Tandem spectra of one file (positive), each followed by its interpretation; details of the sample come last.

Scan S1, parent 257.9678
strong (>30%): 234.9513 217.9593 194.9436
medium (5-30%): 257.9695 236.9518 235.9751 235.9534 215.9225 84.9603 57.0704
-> Reads as inorganic or metal-containing ion. Retention 0.1 min.

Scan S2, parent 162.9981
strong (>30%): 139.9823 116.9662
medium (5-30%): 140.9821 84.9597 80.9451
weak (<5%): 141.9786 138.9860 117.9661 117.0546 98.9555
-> Reads as inorganic or metal-containing ion. Retention 0.1 min.

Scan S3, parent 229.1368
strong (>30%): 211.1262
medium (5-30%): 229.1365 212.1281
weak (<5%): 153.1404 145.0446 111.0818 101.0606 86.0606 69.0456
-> Best ion formula, uncertain: C11H21N2OS+. Retention 0.3 min.
Annotated peaks: m/z 229.1365 C11H21N2OS+ precursor; m/z 211.1262 C11H19N2S+ (loss of H2O); m/z 111.0818 C7H11O+; m/z 69.0456 C3H5N2+

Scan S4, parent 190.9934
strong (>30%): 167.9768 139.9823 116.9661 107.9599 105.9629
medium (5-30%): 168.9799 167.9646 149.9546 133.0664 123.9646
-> Reads as inorganic or metal-containing ion. Retention 0.1 min.

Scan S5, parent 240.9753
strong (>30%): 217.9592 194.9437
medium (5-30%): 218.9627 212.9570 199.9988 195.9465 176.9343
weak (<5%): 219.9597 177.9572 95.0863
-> Reads as inorganic or metal-containing ion. Retention 0.1 min.

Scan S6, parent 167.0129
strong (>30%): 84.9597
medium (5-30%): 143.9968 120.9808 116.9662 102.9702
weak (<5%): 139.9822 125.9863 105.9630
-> Reads as inorganic or metal-containing ion. Retention 0.1 min.

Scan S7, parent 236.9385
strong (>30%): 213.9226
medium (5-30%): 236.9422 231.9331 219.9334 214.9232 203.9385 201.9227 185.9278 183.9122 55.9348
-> Reads as inorganic or metal-containing ion. Retention 0.1 min.

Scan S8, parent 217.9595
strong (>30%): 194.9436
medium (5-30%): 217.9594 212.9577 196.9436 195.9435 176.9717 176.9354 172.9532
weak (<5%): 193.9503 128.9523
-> Reads as inorganic or metal-containing ion. Retention 0.1 min.

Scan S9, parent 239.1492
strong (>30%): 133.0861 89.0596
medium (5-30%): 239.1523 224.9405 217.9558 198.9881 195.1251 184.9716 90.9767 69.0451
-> [M+H]+ of C10H22O6; probably pentaethylene glycol, OCCOCCOCCOCCOCCO or a near isomer. A better scan would help confirm this. Retention 0.3 min.
Structure candidates for C10H22O6 [M+H]+, most likely first: pentaethylene glycol, OCCOCCOCCOCCOCCO, p=42%; 2-[2-[1-[2-(2-hydroxyethoxy)ethoxy]ethoxy]ethoxy]ethanol, CC(OCCOCCO)OCCOCCO, p=4%; 4-[2-[2-(2-hydroxyethoxy)ethoxy]ethoxy]butane-1,3-diol, OCCOCCOCCOCC(O)CCO, p=4%; none of these, p=50%
Annotated peaks: m/z 133.0861 C6H13O3+; m/z 89.0596 C4H9O2+

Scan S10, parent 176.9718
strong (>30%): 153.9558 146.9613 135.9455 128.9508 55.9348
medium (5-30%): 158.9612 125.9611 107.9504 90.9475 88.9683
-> Reads as inorganic or metal-containing ion. Retention 0.1 min.

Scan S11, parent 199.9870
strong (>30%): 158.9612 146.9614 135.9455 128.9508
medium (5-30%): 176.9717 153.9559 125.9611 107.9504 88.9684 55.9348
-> Reads as inorganic or metal-containing ion. Retention 0.1 min.

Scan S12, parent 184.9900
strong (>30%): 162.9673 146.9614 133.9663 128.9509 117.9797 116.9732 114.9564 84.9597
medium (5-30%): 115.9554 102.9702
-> Reads as inorganic or metal-containing ion. Retention 0.3 min.

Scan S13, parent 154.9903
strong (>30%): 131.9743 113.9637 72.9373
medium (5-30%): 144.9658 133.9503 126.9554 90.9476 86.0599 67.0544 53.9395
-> Reads as inorganic or metal-containing ion. Retention 0.1 min.

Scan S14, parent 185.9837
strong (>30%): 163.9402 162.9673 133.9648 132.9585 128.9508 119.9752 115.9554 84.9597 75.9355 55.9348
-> Reads as inorganic or metal-containing ion. Retention 0.2 min.

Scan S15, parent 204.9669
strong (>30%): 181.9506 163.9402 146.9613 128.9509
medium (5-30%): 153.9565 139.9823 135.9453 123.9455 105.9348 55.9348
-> Reads as inorganic or metal-containing ion. Retention 0.1 min.

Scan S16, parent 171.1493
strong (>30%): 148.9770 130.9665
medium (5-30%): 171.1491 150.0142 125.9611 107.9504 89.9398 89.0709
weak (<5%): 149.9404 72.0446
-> Best ion formula, uncertain: C9H19N2O+. Some main peaks are unassigned, so the spectrum may be mixed. Retention 0.0 min.

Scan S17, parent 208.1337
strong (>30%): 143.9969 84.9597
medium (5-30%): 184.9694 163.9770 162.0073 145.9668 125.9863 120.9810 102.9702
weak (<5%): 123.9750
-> Best ion formula, uncertain: C12H18NO2+. Some main peaks are unassigned, so the spectrum may be mixed. Retention 0.3 min.

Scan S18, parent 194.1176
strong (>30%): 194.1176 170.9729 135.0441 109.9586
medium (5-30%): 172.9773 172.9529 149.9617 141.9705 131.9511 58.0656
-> Best ion formula, uncertain: C11H16NO2+. Some main peaks are unassigned, so the spectrum may be mixed. Retention 0.1 min.

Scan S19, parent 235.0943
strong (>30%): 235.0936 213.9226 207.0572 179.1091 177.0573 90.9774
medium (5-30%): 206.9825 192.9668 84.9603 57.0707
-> Best ion formula, uncertain: C11H16NaO4+. The call may need more than this one scan. Some main peaks are unassigned, so the spectrum may be mixed. Retention 0.3 min.

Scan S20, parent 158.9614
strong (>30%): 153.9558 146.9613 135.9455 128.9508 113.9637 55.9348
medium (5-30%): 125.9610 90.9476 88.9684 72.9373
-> Reads as inorganic or metal-containing ion. Retention 0.1 min.

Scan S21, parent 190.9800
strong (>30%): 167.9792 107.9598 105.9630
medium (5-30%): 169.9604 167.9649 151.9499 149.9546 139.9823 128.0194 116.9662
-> Reads as inorganic or metal-containing ion. Retention 0.2 min.

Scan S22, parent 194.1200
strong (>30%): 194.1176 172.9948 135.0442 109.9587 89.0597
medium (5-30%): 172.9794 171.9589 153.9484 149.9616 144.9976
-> Not annotated. Retention 0.2 min.

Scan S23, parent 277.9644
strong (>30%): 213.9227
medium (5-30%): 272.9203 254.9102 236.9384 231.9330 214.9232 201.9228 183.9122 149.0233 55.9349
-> Reads as inorganic or metal-containing ion. Retention 0.1 min.

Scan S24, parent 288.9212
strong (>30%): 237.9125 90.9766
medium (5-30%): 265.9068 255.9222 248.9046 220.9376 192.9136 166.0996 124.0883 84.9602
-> Reads as inorganic or metal-containing ion. Retention 0.2 min.

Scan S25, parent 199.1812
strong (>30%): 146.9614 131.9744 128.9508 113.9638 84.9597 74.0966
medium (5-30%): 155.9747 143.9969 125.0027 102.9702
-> Best ion formula, uncertain: C11H23N2O+. A better scan would help confirm this. Some main peaks are unassigned, so the spectrum may be mixed. Retention 0.3 min.

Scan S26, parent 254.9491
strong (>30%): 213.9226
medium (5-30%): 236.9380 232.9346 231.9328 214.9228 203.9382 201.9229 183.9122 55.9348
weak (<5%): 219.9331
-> Reads as inorganic or metal-containing ion. Retention 0.1 min.

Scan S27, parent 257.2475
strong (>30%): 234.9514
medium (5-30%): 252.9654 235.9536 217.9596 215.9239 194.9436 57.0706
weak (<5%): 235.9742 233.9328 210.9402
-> Best ion formula, uncertain: C16H33O2+. This ion alone may not settle the call. Some main peaks are unassigned, so the spectrum may be mixed. Retention 0.0 min.

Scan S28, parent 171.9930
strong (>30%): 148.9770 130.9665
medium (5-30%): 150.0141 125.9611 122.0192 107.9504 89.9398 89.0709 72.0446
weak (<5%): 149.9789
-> Reads as inorganic or metal-containing ion. Retention 0.1 min.

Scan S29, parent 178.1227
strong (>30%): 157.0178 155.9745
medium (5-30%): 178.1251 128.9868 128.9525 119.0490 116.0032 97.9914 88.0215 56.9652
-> Best ion formula, uncertain: C11H16NO+. Some main peaks are unassigned, so the spectrum may be mixed. Retention 0.3 min.

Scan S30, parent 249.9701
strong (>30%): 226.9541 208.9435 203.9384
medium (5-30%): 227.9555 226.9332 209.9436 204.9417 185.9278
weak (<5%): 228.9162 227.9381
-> Reads as inorganic or metal-containing ion. Retention 0.1 min.

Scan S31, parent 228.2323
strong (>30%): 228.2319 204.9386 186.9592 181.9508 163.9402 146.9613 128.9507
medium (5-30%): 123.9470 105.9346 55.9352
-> Reads as inorganic or metal-containing ion. Retention 0.1 min.

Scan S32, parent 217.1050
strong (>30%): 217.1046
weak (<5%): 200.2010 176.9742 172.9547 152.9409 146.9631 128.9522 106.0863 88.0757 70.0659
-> Unknown. Retention 0.2 min.

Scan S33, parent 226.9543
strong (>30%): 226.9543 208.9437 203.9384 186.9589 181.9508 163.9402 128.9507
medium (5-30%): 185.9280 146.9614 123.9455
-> Reads as inorganic or metal-containing ion. Retention 0.2 min.

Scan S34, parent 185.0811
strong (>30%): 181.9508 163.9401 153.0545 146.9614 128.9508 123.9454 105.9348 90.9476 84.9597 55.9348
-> Reads as inorganic or metal-containing ion. Retention 0.0 min.

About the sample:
Instrument: Q Exactive
Preparation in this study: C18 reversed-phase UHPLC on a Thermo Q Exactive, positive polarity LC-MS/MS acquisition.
Method: C18 RP-UHPLC, positive mode, Q Exactive
Run type: pooled QC
Project: ONR HumanStudy
MassIVE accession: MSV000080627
